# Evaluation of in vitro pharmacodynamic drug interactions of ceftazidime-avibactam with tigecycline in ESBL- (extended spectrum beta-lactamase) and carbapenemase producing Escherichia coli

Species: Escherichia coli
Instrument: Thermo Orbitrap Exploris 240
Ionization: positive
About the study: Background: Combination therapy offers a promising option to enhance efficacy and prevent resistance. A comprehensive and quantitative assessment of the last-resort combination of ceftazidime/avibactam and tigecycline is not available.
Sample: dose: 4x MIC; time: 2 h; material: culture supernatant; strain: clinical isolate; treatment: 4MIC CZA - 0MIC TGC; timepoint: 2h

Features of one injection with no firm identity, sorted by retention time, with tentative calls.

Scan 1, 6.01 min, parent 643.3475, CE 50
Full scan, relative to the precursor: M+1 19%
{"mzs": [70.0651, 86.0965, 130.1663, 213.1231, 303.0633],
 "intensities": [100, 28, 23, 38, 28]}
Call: Tentative formulas, best first: C28H57N2O10P2+ 0.08. By mass alone: 86.0965 C5H12N+, 70.0651 C4H8N+.

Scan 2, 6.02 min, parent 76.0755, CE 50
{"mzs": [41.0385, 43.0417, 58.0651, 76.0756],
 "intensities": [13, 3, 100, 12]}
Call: [M+H]+ of C3H9NO, probably 1-Amino-2-propanol, CC(O)CN. Class: Organonitrogen compounds.
Annotated peaks: 41.0385: C3H5+ (loss of H2O + NH3); 58.0651: C3H8N+ (loss of H2O); 76.0756: precursor
Structure candidates for C3H9NO [M+H]+, most likely first: 1-Amino-2-propanol, CC(O)CN, p=0.71; Alaninol, CC(N)CO, p=0.03; none of these, p=0.26

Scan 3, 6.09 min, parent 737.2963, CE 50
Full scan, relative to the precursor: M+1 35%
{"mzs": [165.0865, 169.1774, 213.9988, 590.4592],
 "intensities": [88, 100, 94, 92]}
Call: Best ion formula, uncertain: C28H54KN6O10S2+. Another ion of the same compound would help confirm this. Some main peaks are unassigned, so the spectrum may be mixed.

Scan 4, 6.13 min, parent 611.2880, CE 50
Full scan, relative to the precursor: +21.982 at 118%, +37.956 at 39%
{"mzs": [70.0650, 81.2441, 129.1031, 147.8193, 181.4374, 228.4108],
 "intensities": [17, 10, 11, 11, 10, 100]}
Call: Best ion formula, uncertain: C24H47N6O8S2+. Another ion of the same compound would help confirm this. Some main peaks are unassigned, so the spectrum may be mixed.

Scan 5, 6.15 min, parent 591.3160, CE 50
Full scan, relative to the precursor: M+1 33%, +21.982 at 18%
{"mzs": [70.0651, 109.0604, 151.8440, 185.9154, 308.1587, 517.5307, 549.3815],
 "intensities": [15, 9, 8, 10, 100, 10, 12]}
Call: Best ion formula, uncertain: C29H49N2NaO7P+.
Annotated peaks: 70.0651: C4H8N+; 109.0604: C2H9N2O3+; 308.1587: C11H28NNaO5P+

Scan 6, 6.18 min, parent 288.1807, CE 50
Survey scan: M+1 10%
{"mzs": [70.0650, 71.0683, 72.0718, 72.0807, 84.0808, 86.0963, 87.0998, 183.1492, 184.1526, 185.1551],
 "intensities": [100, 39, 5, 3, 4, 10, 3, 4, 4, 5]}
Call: Best ion formula, uncertain: C14H26NO5+. This spectrum alone may not be enough to confirm it.

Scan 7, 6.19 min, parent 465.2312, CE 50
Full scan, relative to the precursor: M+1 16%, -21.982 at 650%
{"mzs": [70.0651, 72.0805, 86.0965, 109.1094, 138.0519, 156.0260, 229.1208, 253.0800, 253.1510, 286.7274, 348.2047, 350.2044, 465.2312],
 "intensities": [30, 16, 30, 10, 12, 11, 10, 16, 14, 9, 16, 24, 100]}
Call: Best ion formula, uncertain: C20H34N4NaO7+. Another ion of the same compound would help confirm this.
Annotated peaks: 70.0651: C4H8N+; 72.0805: C4H10N+; 86.0965: C5H12N+; 138.0519: C5H9NNaO2+; 156.0260: C4H7NNaO4+; 229.1208: C13H15N3O+•; 253.0800: C9H14N2NaO5+; 348.2047: C19H28N2O4+•; 350.2044: C16H29N3NaO4+; 465.2312: precursor

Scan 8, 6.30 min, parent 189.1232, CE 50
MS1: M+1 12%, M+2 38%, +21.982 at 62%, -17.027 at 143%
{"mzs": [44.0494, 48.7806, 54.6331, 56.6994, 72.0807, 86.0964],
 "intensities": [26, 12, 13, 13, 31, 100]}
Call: The ion is C8H17N2O3+. Class: Carboxylic acids and derivatives.
Annotated peaks: 44.0494: C2H6N+; 72.0807: C4H10N+; 86.0964: C5H12N+

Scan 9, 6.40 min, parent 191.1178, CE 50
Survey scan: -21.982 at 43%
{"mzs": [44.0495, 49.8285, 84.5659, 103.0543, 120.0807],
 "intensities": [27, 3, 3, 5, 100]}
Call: The ion is C11H15N2O+.
Annotated peaks: 44.0495: C2H6N+; 103.0543: C8H7+ (loss of C3H8N2O); 120.0807: C8H10N+ (loss of C3H5NO)

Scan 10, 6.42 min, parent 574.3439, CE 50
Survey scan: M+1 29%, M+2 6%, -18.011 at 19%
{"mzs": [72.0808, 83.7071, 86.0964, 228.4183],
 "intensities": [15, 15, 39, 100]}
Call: The ion is C26H48N5O9+. A better scan would help confirm this. Some main peaks are unassigned, so the spectrum may be mixed.

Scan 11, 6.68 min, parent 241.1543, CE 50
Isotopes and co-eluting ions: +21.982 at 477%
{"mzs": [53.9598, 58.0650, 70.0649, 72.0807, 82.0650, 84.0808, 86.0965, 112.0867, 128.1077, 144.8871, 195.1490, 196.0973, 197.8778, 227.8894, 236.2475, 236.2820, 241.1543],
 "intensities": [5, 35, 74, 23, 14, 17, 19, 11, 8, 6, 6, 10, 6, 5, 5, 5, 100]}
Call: Ion C12H21N2O3+, likely [M+H]+ of C12H20N2O3; structure open. Class: Carboxylic acids and derivatives.
Annotated peaks: 58.0650: C3H8N+; 70.0649: C4H8N+; 72.0807: C4H10N+; 82.0650: C5H8N+; 84.0808: C5H10N+; 86.0965: C5H12N+; 128.1077: C7H14NO+; 195.1490: C11H19N2O+ (loss of CH2O2); 196.0973: C10H14NO3+ (loss of C2H7N); 241.1543: precursor
Structure candidates for C12H20N2O3 [M+H]+, most likely first: O=C(NC1(C(=O)O)CCCCC1)C1CCCN1, p=0.05; CCC(C)C(NC(=O)C1CCC=CN1)C(=O)O (in silico), p=0.04; CN1CCCC(C(=O)N2CCCC2C(=O)O)C1, p=0.03; none of these, p=0.88

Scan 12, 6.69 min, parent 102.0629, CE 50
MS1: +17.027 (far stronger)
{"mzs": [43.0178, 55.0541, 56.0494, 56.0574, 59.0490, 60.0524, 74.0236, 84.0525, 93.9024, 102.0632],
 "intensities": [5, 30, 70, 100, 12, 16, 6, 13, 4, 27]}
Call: The ion is C5H9O2+. What was isolated is the M+1 isotope of that ion.

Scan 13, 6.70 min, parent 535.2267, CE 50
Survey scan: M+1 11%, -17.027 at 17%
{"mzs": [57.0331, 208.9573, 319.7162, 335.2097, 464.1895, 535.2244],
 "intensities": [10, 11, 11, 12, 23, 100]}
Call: Tentatively CC(NC(=O)C1CCCN1C(=O)CNC(=O)C(NC(=O)C1CCCN1C(=O)CN)C(C)C)C(=O)O or a related isomer (C22H36N6O7, [M+K]+). Class: Polypeptides. Another ion of the same compound would help confirm this.
Annotated peaks: 57.0331: C3H5O+; 335.2097: C17H32KN2O2+; 464.1895: C19H31KN5O6+ (loss of C3H5NO); 535.2244: precursor

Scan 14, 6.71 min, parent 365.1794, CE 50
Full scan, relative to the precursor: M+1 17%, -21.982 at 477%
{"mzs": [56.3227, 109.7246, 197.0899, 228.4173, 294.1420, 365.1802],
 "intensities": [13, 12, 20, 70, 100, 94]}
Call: Ion C15H26N4NaO5+, likely [M+Na]+ of C15H26N4O5; structure open. Class: Polypeptides.
Annotated peaks: 197.0899: C7H14N2NaO3+; 294.1420: C12H21N3NaO4+ (loss of C3H5NO); 365.1802: precursor
Structure candidates for C15H26N4O5 [M+Na]+, most likely first: CC(NC(=O)C1CCCN1C(=O)CNC(=O)C(N)C(C)C)C(=O)O (in silico), p=0.22; none of these, p=0.78

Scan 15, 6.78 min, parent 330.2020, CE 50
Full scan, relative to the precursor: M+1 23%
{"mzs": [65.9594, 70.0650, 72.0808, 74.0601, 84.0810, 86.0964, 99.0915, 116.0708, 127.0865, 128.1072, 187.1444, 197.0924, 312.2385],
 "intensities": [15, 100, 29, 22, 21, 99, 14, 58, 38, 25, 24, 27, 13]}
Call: Tentatively Ile-Thr-Pro, CCC(C)C(N)C(=O)NC(C(=O)N1CCCC1C(=O)O)C(C)O or a related isomer (C15H27N3O5, [M+H]+). Class: Carboxylic acids and derivatives.
Annotated peaks: 70.0650: C4H8N+; 72.0808: C4H10N+; 74.0601: C3H8NO+; 84.0810: C5H10N+; 86.0964: C5H12N+; 99.0915: C5H11N2+; 116.0708: C5H10NO2+; 127.0865: C6H11N2O+; 128.1072: C7H14NO+; 187.1444: C9H19N2O2+; 197.0924: C9H13N2O3+
Structure candidates for C15H27N3O5 [M+H]+, most likely first: Ile-Thr-Pro, CCC(C)C(N)C(=O)NC(C(=O)N1CCCC1C(=O)O)C(C)O, p=0.15; Leu-Thr-Pro, CC(C)CC(N)C(=O)NC(C(=O)N1CCCC1C(=O)O)C(C)O, p=0.05; none of these, p=0.80

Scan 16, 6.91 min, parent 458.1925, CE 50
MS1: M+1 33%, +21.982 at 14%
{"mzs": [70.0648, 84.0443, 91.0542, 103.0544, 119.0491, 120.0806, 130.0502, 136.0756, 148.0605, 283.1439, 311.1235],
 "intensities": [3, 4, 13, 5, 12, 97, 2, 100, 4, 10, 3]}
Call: Likely Phe-Tyr-Glu, NC(Cc1ccccc1)C(=O)NC(Cc1ccc(O)cc1)C(=O)NC(CCC(=O)O)C(=O)O or a close isomer (C23H27N3O7, [M+H]+). Class: Polypeptides.
Annotated peaks: 84.0443: C4H6NO+; 91.0542: C7H7+; 103.0544: C8H7+; 119.0491: C8H7O+; 120.0806: C8H10N+; 136.0756: C8H10NO+; 283.1439: C17H19N2O2+
Structure candidates for C23H27N3O7 [M+H]+, most likely first: Phe-Tyr-Glu, NC(Cc1ccccc1)C(=O)NC(Cc1ccc(O)cc1)C(=O)NC(CCC(=O)O)C(=O)O, p=0.72; none of these, p=0.28

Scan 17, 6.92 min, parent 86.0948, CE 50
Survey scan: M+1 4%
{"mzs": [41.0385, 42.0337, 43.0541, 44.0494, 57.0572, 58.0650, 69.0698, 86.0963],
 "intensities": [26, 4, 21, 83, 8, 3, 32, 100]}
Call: Ion C5H12N+, likely [M+H]+ of C5H11N; structure open.
Annotated peaks: 41.0385: C3H5+ (loss of C2H7N); 42.0337: C2H4N+ (loss of C3H8); 43.0541: C3H7+ (loss of C2H5N); 44.0494: C2H6N+ (loss of C3H6); 58.0650: C3H8N+ (loss of C2H4); 69.0698: C5H9+ (loss of NH3); 86.0963: precursor

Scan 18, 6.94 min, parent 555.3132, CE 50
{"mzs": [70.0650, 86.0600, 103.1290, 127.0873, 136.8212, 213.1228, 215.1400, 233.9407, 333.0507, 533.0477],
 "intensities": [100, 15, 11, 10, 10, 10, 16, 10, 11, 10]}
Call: By mass alone: 86.0600 C4H8NO+, 70.0650 C4H8N+.

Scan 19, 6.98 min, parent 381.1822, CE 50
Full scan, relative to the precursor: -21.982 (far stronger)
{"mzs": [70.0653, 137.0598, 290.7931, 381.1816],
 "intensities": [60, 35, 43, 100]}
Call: Ion C16H27N3NaO6+, likely [M+Na]+ of C16H27N3O6; structure open. What was isolated is the M+1 isotope of that ion.

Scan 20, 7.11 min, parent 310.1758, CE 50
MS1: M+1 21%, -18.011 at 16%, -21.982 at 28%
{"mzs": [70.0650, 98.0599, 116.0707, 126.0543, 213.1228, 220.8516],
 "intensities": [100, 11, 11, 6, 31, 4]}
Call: Likely Pro-Pro-Pro, O=C(O)C1CCCN1C(=O)C1CCCN1C(=O)C1CCCN1 or a close isomer (C15H23N3O4, [M+H]+). Class: Polypeptides.
Annotated peaks: 70.0650: C4H8N+; 98.0599: C5H8NO+; 116.0707: C5H10NO2+; 126.0543: C6H8NO2+; 213.1228: C10H17N2O3+ (loss of C5H7NO)
Structure candidates for C15H23N3O4 [M+H]+, most likely first: Pro-Pro-Pro, O=C(O)C1CCCN1C(=O)C1CCCN1C(=O)C1CCCN1, p=0.79; none of these, p=0.21

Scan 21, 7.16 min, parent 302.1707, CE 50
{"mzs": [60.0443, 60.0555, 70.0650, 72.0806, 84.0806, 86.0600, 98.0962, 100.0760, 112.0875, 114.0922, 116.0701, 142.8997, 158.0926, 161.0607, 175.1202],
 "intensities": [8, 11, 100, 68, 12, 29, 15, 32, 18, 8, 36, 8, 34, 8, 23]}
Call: Ion C13H24N3O5+, likely [M+H]+ of C13H23N3O5; structure open. The spectrum may be mixed.
Annotated peaks: 60.0443: C2H6NO+; 70.0650: C4H8N+; 72.0806: C4H10N+; 84.0806: C5H10N+; 86.0600: C4H8NO+; 98.0962: C6H12N+; 100.0760: C5H10NO+; 112.0875: C5H10N3+; 116.0701: C5H10NO2+; 158.0926: C6H12N3O2+
Structure candidates for C13H23N3O5 [M+H]+, most likely first: Val-Ser-Pro, CC(C)C(N)C(=O)NC(CO)C(=O)N1CCCC1C(=O)O, p=0.08; Ser-Val-Pro, CC(C)C(NC(=O)C(N)CO)C(=O)N1CCCC1C(=O)O, p=0.03; none of these, p=0.89

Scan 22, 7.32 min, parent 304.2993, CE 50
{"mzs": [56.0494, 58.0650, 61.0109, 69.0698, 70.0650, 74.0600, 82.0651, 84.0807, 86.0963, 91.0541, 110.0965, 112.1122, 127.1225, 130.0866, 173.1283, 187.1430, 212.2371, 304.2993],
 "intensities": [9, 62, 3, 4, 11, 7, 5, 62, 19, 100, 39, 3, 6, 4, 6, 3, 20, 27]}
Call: [M]+ of C21H38N: Benzododecinium, CCCCCCCCCCCC[N+](C)(C)Cc1ccccc1, or an isomer much like it. A better scan would help confirm this. The spectrum may be mixed.
Annotated peaks: 56.0494: C3H6N+; 58.0650: C3H8N+; 69.0698: C5H9+; 70.0650: C4H8N+; 82.0651: C5H8N+; 84.0807: C5H10N+; 86.0963: C5H12N+; 91.0541: C7H7+; 110.0965: C7H12N+; 212.2371: C14H30N+ (loss of C7H8); 304.2993: precursor
Structure candidates for C21H38N [M]+, most likely first: Benzododecinium, CCCCCCCCCCCC[N+](C)(C)Cc1ccccc1, p=0.93; none of these, p=0.07

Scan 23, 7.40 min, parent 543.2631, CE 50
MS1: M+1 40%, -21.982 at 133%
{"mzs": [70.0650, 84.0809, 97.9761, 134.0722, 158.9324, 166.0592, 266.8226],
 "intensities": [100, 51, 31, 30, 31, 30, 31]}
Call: Best ion formula, uncertain: C22H40N4NaO10+. Another ion of the same compound would help confirm this.
Annotated peaks: 70.0650: C4H8N+; 84.0809: C5H10N+; 134.0722: C9H10O+•; 166.0592: C5H9N3NaO2+

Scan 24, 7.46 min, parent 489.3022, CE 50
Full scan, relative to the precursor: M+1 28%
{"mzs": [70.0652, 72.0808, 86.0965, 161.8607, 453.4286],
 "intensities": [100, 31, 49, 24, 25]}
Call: By mass alone: 86.0965 C5H12N+, 72.0808 C4H10N+, 70.0652 C4H8N+.

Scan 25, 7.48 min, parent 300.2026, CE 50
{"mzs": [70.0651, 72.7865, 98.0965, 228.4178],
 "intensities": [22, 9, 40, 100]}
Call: Best ion formula, uncertain: C13H26N5O3+. Some main peaks are unassigned, so the spectrum may be mixed.
